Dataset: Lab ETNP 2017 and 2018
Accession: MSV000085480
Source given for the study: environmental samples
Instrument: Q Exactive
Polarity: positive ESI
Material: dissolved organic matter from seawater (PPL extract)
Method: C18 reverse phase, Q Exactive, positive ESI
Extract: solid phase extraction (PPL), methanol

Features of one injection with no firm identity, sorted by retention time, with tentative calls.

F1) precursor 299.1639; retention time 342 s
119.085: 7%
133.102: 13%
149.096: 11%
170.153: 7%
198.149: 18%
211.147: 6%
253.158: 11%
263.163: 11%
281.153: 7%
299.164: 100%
Composition C19H23O3+; not identified further. Confidence 0.94.
Peaks:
- 299.164 precursor
- 281.153 C19H21O2+ (H2O lost)
- 253.158 C18H21O+ (CH2O2 lost)
- 149.096 C10H13O+
- 133.102 C10H13+
- 119.085 C9H11+

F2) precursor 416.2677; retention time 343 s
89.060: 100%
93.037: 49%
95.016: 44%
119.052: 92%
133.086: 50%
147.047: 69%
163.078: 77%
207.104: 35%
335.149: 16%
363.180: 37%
Low-mass fragments fit 133.086 C6H13O3+, 89.060 C4H9O2+. Possible markers: 133.086 (polyethylene glycol unit), 89.060 (polyethylene glycol unit).

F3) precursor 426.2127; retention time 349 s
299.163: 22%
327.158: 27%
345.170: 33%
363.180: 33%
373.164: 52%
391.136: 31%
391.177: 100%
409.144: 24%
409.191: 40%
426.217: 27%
C21H32NO8+; most likely C21H28O8 as [M+NH4]+. No structure assigned. Confidence 0.90.
Peaks:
- 373.164 C21H25O6+ (2 H2O + NH3 lost)
- 363.180 C20H27O6+ (CH5NO2 lost)
- 345.170 C20H25O5+ (CH7NO3 lost)
- 327.158 C20H23O4+ (CH9NO4 lost)
- 299.163 C19H23O3+

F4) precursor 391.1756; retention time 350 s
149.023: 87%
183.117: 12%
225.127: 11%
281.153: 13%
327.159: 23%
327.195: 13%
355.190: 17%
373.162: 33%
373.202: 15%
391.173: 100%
C21H27O7+; most likely C21H26O7 as [M+H]+. No structure assigned. Confidence 0.79.
Peaks:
- 391.173 precursor
- 327.159 C20H23O4+ (CH2O2 + H2O lost)
- 281.153 C19H21O2+
- 225.127 C16H17O+
- 183.117 C14H15+
- 149.023 C8H5O3+

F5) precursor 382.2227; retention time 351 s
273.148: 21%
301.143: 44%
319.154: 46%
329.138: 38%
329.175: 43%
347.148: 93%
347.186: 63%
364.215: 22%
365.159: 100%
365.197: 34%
C20H32NO6+; most likely C20H28O6 as [M+NH4]+. No structure assigned. Confidence 0.90.
Peaks:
- 365.197 C20H29O6+ (NH3 lost)
- 347.186 C20H27O5+ (H2O + NH3 lost)
- 329.175 C20H25O4+ (2 H2O + NH3 lost)
- 319.154 C18H23O5+ (C2H9NO lost)
- 301.143 C18H21O4+ (C2H11NO2 lost)
- 273.148 C17H21O3+

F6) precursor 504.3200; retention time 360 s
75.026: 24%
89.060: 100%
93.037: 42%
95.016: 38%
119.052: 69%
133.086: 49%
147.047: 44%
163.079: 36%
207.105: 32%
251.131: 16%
Low-mass fragments fit 133.086 C6H13O3+, 89.060 C4H9O2+. Possible markers: 133.086 (polyethylene glycol unit), 89.060 (polyethylene glycol unit).

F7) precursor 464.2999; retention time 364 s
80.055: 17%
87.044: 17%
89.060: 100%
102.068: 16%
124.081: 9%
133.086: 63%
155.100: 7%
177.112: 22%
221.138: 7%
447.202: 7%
Low-mass fragments fit 133.086 C6H13O3+, 89.060 C4H9O2+, 87.044 C4H7O2+. Possible markers: 133.086 (polyethylene glycol unit), 89.060 (polyethylene glycol unit). Ranked ion formulas (unconfirmed): C26H42NO6+ (score 0.17, explains 59%).

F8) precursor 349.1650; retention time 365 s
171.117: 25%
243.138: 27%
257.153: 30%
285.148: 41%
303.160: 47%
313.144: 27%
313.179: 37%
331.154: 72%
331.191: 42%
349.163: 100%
C19H25O6+; most likely C19H24O6 as [M+H]+. No structure assigned. Confidence 0.87.
Peaks:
- 349.163 precursor
- 331.154 C19H23O5+ (H2O lost)
- 313.144 C19H21O4+ (2 H2O lost)
- 303.160 C18H23O4+ (CH2O2 lost)
- 285.148 C18H21O3+ (CH2O2 + H2O lost)
- 257.153 C17H21O2+ (C2H4O4 lost)
- 243.138 C16H19O2+
- 171.117 C13H15+

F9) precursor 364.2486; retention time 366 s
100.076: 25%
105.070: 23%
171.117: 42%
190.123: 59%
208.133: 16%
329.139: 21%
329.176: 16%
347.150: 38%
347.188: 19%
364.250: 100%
Best ion formula, uncertain: C21H34NO4+. Confidence 0.77.
Peaks:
- 364.250 precursor
- 208.133 C12H18NO2+
- 190.123 C12H16NO+
- 171.117 C13H15+
- 105.070 C8H9+
- 100.076 C5H10NO+

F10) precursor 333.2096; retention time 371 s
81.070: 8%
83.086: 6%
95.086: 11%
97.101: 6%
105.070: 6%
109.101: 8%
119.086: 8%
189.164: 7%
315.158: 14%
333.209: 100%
Low-mass fragments fit 119.086 C9H11+, 109.101 C8H13+, 105.070 C8H9+, 97.101 C7H13+, 95.086 C7H11+, 83.086 C6H11+, 81.070 C6H9+.

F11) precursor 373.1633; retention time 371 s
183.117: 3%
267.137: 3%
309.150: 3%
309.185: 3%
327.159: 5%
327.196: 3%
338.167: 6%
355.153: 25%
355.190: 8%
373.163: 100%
Precursor loses H2O to 355.153, CH2O2 to 327.159.

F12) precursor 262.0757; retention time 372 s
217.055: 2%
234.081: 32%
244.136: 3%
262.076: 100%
Precursor loses CO to 234.081. Ranked ion formulas (unconfirmed): C12H18Cl2NO+ (score 0.37, explains 50%).

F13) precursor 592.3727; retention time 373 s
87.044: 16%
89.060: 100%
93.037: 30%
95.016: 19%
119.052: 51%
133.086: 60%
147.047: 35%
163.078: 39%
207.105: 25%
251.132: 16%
Low-mass fragments fit 133.086 C6H13O3+, 89.060 C4H9O2+, 87.044 C4H7O2+. Possible markers: 133.086 (polyethylene glycol unit), 89.060 (polyethylene glycol unit).

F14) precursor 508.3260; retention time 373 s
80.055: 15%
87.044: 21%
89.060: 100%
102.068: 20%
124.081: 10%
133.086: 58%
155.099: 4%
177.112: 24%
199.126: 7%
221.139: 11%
Best ion formula, uncertain: C28H46NO7+. This scan alone may not settle the call. Confidence 0.82.
Peaks:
- 87.044 C4H7O2+

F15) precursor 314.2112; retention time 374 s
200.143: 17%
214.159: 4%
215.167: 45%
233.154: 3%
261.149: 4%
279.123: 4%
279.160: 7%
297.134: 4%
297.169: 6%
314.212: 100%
C20H28NO2+; most likely C20H27NO2 as [M+H]+. No structure assigned. Confidence 0.71.
Peaks:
- 314.212 precursor
- 233.154 C15H21O2+ (C5H7N lost)
- 215.167 C15H21N+•
- 214.159 C15H20N+
- 200.143 C14H18N+

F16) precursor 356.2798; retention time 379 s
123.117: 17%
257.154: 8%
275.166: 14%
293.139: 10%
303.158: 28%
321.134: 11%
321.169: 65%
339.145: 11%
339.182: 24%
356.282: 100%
Low-mass fragments fit 123.117 C9H15+.

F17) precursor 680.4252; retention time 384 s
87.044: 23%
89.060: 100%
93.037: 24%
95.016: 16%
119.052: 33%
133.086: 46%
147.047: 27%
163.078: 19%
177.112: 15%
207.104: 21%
Low-mass fragments fit 133.086 C6H13O3+, 89.060 C4H9O2+, 87.044 C4H7O2+. Possible markers: 133.086 (polyethylene glycol unit), 89.060 (polyethylene glycol unit).

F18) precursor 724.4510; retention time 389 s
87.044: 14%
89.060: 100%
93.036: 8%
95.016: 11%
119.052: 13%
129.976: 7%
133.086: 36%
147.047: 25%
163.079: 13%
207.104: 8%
Low-mass fragments fit 133.086 C6H13O3+, 89.060 C4H9O2+, 87.044 C4H7O2+. Possible markers: 133.086 (polyethylene glycol unit), 89.060 (polyethylene glycol unit).

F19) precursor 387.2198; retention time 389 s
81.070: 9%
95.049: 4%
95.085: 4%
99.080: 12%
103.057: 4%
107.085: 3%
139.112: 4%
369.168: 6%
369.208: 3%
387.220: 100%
Precursor loses H2O to 369.208. Low-mass fragments fit 139.112 C9H15O+, 107.085 C8H11+, 99.080 C6H11O+, 95.085 C7H11+, 95.049 C6H7O+, 81.070 C6H9+.

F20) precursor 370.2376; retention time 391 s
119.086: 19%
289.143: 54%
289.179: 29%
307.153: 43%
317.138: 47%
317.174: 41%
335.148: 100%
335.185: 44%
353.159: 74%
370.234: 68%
Low-mass fragments fit 119.086 C9H11+.

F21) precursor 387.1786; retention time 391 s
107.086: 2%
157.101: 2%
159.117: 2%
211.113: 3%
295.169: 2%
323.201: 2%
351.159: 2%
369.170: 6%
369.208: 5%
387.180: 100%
Best ion formula, uncertain: C20H28NaO6+. Confidence 0.81.
Peaks:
- 387.180 precursor
- 295.169 C20H23O2+ (H5NaO4 lost)
- 211.113 C15H15O+
- 159.117 C12H15+
- 157.101 C12H13+
- 107.086 C8H11+

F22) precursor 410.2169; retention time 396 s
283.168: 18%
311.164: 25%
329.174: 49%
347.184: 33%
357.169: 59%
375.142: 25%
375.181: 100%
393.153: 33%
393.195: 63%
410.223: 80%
No confident match or formula.

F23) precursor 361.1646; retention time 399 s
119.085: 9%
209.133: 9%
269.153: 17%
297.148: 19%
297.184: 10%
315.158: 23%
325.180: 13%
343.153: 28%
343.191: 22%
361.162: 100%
Best ion formula, uncertain: C20H25O6+. Confidence 0.75.
Peaks:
- 361.162 precursor
- 343.153 C20H23O5+ (H2O lost)
- 315.158 C19H23O4+ (CH2O2 lost)
- 297.148 C19H21O3+ (CH2O2 + H2O lost)
- 269.153 C18H21O2+ (C2H4O4 lost)
- 209.133 C16H17+
- 119.085 C9H11+

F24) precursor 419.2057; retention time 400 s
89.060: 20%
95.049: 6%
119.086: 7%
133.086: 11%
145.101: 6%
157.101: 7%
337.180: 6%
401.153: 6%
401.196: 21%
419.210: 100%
Ranked ion formulas (unconfirmed): C23H31O7+ (score 0.86, explains 91%). Assuming C23H31O7+: assigned ions: 401.196 C23H29O6+, 337.180 C22H25O3+, 157.101 C12H13+, 145.101 C11H13+, 133.086 C6H13O3+, 119.086 C9H11+, 95.049 C6H7O+, 89.060 C4H9O2+.

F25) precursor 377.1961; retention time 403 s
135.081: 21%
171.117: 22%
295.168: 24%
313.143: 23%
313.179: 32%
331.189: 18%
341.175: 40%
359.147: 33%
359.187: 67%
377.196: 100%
C21H29O6+; most likely C21H28O6 as [M+H]+. No structure assigned. Confidence 0.88.
Peaks:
- 377.196 precursor
- 359.187 C21H27O5+ (H2O lost)
- 341.175 C21H25O4+ (2 H2O lost)
- 331.189 C20H27O4+ (CH2O2 lost)
- 313.179 C20H25O3+ (CH2O2 + H2O lost)
- 313.143 C19H21O4+ (C2H8O2 lost)
- 171.117 C13H15+
- 135.081 C9H11O+

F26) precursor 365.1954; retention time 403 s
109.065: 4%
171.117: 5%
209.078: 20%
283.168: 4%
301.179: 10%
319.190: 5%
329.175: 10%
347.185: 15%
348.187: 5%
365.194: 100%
C20H29O6+; most likely C20H28O6 as [M+H]+. No structure assigned. Confidence 0.83.
Chance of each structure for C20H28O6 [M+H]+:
- Amarolide, CC1CC(O)C(=O)C2(C)C1CC1OC(=O)CC3C(C)C(=O)C(O)C2C13C: 0.15
- Hawaiinolide E, C=CC1(O)C(O)CC2C(CC(=O)C3(O)C2(C)CCC2OC(=O)C23C)C1C: 0.04
- CC12CCCC34COC(C)(CC(OC1=O)C23)C41CCC2(COC(O)C2)O1: 0.04
- CC1CC2OC(=O)C3(C)C(=O)CCC(C)(C23)C12CCC1(COC(O)C1)O2: 0.03
- other: 0.74
Peaks:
- 365.194 precursor
- 347.185 C20H27O5+ (H2O lost)
- 329.175 C20H25O4+ (2 H2O lost)
- 319.190 C19H27O4+ (CH2O2 lost)
- 301.179 C19H25O3+ (CH2O2 + H2O lost)
- 283.168 C19H23O2+ (CH6O4 lost)
- 171.117 C13H15+
- 109.065 C7H9O+

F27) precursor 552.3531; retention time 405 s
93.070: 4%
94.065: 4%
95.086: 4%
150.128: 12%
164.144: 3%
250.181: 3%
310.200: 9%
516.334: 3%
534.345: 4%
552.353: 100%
C30H50NO8+; most likely C30H49NO8 as [M+H]+. No structure assigned. This scan alone may not settle the call. Confidence 0.79.
Peaks:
- 552.353 precursor
- 310.200 C17H28NO4+
- 250.181 C15H24NO2+
- 164.144 C11H18N+
- 150.128 C10H16N+
- 95.086 C7H11+
- 94.065 C6H8N+
- 93.070 C7H9+

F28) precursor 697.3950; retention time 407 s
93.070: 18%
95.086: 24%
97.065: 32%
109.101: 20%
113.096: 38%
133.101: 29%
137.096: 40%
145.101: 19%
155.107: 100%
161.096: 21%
Best ion formula, uncertain: C40H57O10+. Confidence 0.72.
Peaks:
- 161.096 C11H13O+
- 155.107 C9H15O2+
- 145.101 C11H13+
- 137.096 C9H13O+
- 133.101 C10H13+
- 113.096 C7H13O+
- 109.101 C8H13+
- 97.065 C6H9O+
- 95.086 C7H11+
- 93.070 C7H9+

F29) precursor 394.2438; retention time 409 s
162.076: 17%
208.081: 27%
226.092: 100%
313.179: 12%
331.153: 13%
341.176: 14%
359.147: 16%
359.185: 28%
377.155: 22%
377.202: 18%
Ranked ion formulas (unconfirmed): C18H36NO8+ (score 0.69, explains 43%). Assuming C18H36NO8+: peaks explained: 226.092 C7H16NO7+, 208.081 C7H14NO6+, 162.076 C6H12NO4+.

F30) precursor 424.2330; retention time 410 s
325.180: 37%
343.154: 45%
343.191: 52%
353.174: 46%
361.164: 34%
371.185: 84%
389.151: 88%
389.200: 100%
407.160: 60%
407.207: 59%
C22H34NO7+; most likely C22H30O7 as [M+NH4]+. No structure assigned. Confidence 0.94.
Peaks:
- 407.207 C22H31O7+ (NH3 lost)
- 371.185 C22H27O5+ (2 H2O + NH3 lost)
- 361.164 C20H25O6+ (C2H9NO lost)
- 353.174 C22H25O4+ (H9NO3 lost)
- 343.191 C21H27O4+ (CH7NO3 lost)
- 343.154 C20H23O5+ (C2H11NO2 lost)
- 325.180 C21H25O3+ (CH9NO4 lost)

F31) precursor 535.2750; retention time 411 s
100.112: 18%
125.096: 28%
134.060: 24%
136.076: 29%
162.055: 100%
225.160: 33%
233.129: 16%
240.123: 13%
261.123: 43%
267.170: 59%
Low-mass fragments fit 136.076 C8H10NO+, 125.096 C8H13O+, 100.112 C6H14N+. Possible markers: 136.076 (tyrosine immonium).

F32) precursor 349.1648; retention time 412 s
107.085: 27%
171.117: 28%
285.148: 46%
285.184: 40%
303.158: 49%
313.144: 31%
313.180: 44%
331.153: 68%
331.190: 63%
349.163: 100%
C19H25O6+; most likely C19H24O6 as [M+H]+. No structure assigned. Confidence 0.84.
Peaks:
- 349.163 precursor
- 331.153 C19H23O5+ (H2O lost)
- 313.144 C19H21O4+ (2 H2O lost)
- 303.158 C18H23O4+ (CH2O2 lost)
- 285.148 C18H21O3+ (CH2O2 + H2O lost)
- 171.117 C13H15+
- 107.085 C8H11+

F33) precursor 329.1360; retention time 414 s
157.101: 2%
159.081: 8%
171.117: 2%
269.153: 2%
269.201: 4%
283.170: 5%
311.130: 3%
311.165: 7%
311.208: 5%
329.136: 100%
Best ion formula, uncertain: C17H22NaO5+. Confidence 0.81.
Peaks:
- 329.136 precursor
- 171.117 C13H15+
- 159.081 C11H11O+
- 157.101 C12H13+

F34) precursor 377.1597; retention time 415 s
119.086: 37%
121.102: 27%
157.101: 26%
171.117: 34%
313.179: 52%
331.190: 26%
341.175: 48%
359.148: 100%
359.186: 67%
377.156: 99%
Low-mass fragments fit 171.117 C13H15+, 157.101 C12H13+, 121.102 C9H13+, 119.086 C9H11+.
